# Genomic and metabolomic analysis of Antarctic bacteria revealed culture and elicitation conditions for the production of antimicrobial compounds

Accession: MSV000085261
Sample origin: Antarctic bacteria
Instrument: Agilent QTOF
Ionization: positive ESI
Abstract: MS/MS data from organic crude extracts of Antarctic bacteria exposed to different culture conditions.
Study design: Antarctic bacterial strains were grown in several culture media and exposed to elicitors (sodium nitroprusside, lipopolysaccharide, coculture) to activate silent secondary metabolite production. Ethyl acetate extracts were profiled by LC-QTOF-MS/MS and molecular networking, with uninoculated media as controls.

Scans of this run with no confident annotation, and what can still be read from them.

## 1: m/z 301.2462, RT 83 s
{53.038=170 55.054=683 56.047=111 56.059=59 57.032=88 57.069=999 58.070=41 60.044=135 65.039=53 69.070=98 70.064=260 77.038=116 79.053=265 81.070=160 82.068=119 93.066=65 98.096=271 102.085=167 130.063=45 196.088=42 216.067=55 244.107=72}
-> By mass alone: 98.096 C6H12N+, 81.070 C6H9+, 70.064 C4H8N+, 69.070 C5H9+, 65.039 C5H5+, 60.044 C2H6NO+, 57.069 C4H9+, 57.032 C3H5O+, 55.054 C4H7+. Possible markers: 70.064 (proline immonium). Ranked ion formulas (unconfirmed): C16H33N2O3+ 0.35. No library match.

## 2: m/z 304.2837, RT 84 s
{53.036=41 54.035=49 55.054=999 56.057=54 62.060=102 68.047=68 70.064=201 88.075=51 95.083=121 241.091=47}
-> Tentative composition C17H38NO3+. Estimated probability 0.73.
Possible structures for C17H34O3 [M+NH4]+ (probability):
- methyl 9-hydroxyhexadecanoate, CCCCCCCC(O)CCCCCCCC(=O)OC: 0.05
- 8-hydroxyheptadecanoic acid, CCCCCCCCCC(O)CCCCCCC(=O)O: 0.05
- 12-hydroxyheptadecanoic acid, CCCCCC(O)CCCCCCCCCCC(=O)O: 0.04
- methyl 11-hydroxyhexadecanoate, CCCCCC(O)CCCCCCCCCC(=O)OC: 0.04
- none of these: 0.82
Peak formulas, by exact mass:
- m/z 54.035 C3H4N+
- m/z 55.054 C4H7+
- m/z 62.060 C2H8NO+
- m/z 70.064 C4H8N+
- m/z 88.075 C4H10NO+

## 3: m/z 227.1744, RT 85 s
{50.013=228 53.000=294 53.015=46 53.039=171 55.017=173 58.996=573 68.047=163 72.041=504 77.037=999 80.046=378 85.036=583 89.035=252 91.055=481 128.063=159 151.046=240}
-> Tentative composition C12H23N2O2+. A better scan would help confirm this. Much of the strong signal is not assigned to this ion.

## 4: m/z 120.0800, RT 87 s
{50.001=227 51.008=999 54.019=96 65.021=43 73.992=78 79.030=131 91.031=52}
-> Tentative composition C8H10N+. A better scan would help confirm this. Much of the strong signal is not assigned to this ion.

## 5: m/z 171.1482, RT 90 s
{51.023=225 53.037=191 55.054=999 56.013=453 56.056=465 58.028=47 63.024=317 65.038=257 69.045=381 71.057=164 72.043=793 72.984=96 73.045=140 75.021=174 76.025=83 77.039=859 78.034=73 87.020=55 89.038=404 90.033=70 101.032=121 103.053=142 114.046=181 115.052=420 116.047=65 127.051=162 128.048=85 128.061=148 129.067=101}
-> Ion C9H19N2O+, likely [M+H]+ of C9H18N2O; structure open. A better scan would help confirm this. Estimated probability 0.87.
Peak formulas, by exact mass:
- m/z 51.023 C4H3+
- m/z 53.037 C4H5+
- m/z 55.054 C4H7+
- m/z 56.013 C2H2NO+
- m/z 58.028 C2H4NO+
- m/z 63.024 C5H3+
- m/z 65.038 C5H5+
- m/z 69.045 C3H5N2+
- m/z 72.043 C3H6NO+
- m/z 77.039 C6H5+
- m/z 78.034 C5H4N+
- m/z 89.038 C7H5+

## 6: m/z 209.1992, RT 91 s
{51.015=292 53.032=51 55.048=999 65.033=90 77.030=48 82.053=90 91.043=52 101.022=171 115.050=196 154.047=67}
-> Tentative composition C13H25N2+. A better scan would help confirm this. Much of the strong signal is not assigned to this ion.

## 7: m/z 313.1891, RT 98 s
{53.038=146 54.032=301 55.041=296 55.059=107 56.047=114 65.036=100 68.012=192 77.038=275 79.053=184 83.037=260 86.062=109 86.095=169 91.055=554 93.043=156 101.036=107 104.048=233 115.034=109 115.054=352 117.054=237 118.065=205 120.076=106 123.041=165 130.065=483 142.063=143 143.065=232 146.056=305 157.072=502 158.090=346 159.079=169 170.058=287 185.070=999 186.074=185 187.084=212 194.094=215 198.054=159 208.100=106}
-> Tentative composition C19H25N2O2+. A better scan would help confirm this. Estimated probability 0.77.
Peak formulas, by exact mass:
- m/z 53.038 C4H5+
- m/z 68.012 C3H2NO+
- m/z 77.038 C6H5+
- m/z 79.053 C6H7+
- m/z 86.095 C5H12N+
- m/z 91.055 C7H7+
- m/z 93.043 C5H5N2+
- m/z 104.048 C7H6N+
- m/z 115.054 C9H7+
- m/z 118.065 C8H8N+
- m/z 130.065 C9H8N+
- m/z 159.079 C11H11O+
- m/z 185.070 C11H9N2O+
- m/z 187.084 C11H11N2O+
- m/z 194.094 C14H12N+
- m/z 198.054 C12H8NO2+

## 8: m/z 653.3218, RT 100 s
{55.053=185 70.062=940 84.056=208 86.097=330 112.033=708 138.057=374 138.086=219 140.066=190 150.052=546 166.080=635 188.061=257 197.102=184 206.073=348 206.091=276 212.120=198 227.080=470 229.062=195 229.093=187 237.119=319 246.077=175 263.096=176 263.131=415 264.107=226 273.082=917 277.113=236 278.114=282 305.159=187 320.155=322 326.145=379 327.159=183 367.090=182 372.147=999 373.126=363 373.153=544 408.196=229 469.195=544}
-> Tentatively Cc1ccc(C(=O)NC2C(=O)NC(C(C)C)C(=O)N3CCCC3C(=O)N(C)CC(=O)N(C)C(C(C)C)C(=O)OC2C)c(N)c1O or a related isomer (C31H46N6O8, [M+Na]+). A better scan would help confirm this. Estimated probability 0.64.
Possible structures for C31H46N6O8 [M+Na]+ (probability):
- Cc1ccc(C(=O)NC2C(=O)NC(C(C)C)C(=O)N3CCCC3C(=O)N(C)CC(=O)N(C)C(C(C)C)C(=O)OC2C)c(N)c1O: 0.64
- none of these: 0.36
Peak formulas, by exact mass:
- m/z 55.053 C4H7+
- m/z 84.056 C3H6N3+
- m/z 86.097 C5H12N+
- m/z 138.086 C3H12N3O3+
- m/z 206.073 C4H13N3NaO5+

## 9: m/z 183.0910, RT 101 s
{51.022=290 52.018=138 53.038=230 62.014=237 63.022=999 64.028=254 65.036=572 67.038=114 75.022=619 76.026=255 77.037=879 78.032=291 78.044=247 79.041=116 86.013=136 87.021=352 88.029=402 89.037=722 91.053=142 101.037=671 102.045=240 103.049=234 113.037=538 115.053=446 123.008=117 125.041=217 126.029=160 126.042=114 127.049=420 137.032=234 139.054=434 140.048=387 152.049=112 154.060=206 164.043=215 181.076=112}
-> Tentatively Harman, Cc1nccc2c1[nH]c1ccccc12 (C12H10N2, [M+H]+). Estimated probability 0.51.
Possible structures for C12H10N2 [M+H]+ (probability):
- Harman, Cc1nccc2c1[nH]c1ccccc12: 0.51
- Marinoquinoline A, Cc1nc2ccccc2c2cc[nH]c12: 0.03
- none of these: 0.46
Peak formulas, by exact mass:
- m/z 51.022 C4H3+
- m/z 52.018 C3H2N+
- m/z 53.038 C4H5+
- m/z 63.022 C5H3+
- m/z 77.037 C6H5+
- m/z 89.037 C7H5+
- m/z 91.053 C7H7+
- m/z 101.037 C8H5+
- m/z 113.037 C9H5+
- m/z 115.053 C9H7+
- m/z 139.054 C11H7+
- m/z 140.048 C10H6N+
- m/z 152.049 C11H6N+

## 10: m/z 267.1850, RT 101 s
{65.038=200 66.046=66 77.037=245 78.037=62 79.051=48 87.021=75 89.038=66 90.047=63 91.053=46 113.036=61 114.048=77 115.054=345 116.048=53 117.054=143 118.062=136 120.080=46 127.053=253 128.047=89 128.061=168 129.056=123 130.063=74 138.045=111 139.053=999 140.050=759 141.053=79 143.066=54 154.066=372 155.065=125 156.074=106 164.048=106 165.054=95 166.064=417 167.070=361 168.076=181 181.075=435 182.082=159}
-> Reads as calcium adduct ion (CaC14H29NO+). Estimated probability 0.55.

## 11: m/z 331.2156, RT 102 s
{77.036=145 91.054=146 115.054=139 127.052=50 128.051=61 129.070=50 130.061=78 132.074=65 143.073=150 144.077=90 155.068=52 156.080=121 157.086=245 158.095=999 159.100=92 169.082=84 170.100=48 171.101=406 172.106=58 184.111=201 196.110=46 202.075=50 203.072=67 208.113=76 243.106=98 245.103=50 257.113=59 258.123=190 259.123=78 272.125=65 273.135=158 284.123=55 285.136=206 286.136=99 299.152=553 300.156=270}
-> Tentatively CN1C(=CC2=[N+](C)c3ccccc3C2(C)C)C(C)(C)c2ccccc21 (C23H27N2, [M]+). Much of the strong signal is not assigned to this ion.

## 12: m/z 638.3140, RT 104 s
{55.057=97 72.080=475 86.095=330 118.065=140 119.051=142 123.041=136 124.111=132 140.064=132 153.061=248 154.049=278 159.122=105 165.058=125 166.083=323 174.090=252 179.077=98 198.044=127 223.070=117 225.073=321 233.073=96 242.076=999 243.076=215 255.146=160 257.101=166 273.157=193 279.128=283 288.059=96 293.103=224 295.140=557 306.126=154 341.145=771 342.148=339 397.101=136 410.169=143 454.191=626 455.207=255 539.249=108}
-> By mass alone: 118.065 C8H8N+, 86.095 C5H12N+, 72.080 C4H10N+. Possible markers: 86.095 (leucine or isoleucine immonium). Ranked ion formulas (unconfirmed): C32H48NO12+ 0.20. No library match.

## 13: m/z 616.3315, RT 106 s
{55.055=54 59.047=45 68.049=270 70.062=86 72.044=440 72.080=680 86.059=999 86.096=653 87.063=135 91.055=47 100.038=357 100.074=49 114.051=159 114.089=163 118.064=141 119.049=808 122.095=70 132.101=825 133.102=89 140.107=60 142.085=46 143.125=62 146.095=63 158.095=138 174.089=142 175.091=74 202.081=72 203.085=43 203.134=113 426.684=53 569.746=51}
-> By mass alone: 86.096 C5H12N+, 86.059 C4H8NO+, 72.080 C4H10N+, 72.044 C3H6NO+, 55.055 C4H7+. Possible markers: 86.096 (leucine or isoleucine immonium). No confident formula. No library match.

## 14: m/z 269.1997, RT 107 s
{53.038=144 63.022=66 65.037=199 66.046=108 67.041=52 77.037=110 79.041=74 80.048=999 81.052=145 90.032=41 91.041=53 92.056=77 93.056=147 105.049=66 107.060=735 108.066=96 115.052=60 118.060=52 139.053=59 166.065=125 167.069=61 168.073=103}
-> [M+H]+ of C18H24N2, probably 6PPD, CC(C)CC(C)Nc1ccc(Nc2ccccc2)cc1. Class: Organonitrogen compounds. Estimated probability 0.87.
Possible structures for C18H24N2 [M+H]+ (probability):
- 6PPD, CC(C)CC(C)Nc1ccc(Nc2ccccc2)cc1: 0.87
- 4-N-hexan-2-yl-1-N-phenylbenzene-1,4-diamine, CCCCC(C)Nc1ccc(Nc2ccccc2)cc1: 0.04
- none of these: 0.09
Peak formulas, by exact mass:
- m/z 53.038 C4H5+
- m/z 63.022 C5H3+
- m/z 65.037 C5H5+
- m/z 77.037 C6H5+ phenyl
- m/z 80.048 C5H6N+
- m/z 107.060 C6H7N2+
- m/z 139.053 C11H7+

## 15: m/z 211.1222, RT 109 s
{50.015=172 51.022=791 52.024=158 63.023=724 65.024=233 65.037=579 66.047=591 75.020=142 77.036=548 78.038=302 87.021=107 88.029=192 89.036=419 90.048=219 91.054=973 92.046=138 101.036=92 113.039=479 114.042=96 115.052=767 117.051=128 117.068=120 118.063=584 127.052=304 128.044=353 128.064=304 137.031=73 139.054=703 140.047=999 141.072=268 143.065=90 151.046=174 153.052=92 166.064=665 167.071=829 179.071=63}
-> Ion formula C14H15N2+; adduct and structure open. A better scan would help confirm this. Much of the strong signal is not assigned to this ion.

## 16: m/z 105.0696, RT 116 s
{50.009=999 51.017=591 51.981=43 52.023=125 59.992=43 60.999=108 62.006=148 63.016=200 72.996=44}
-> Ion formula C8H9+; adduct and structure open. Much of the strong signal is not assigned to this ion.
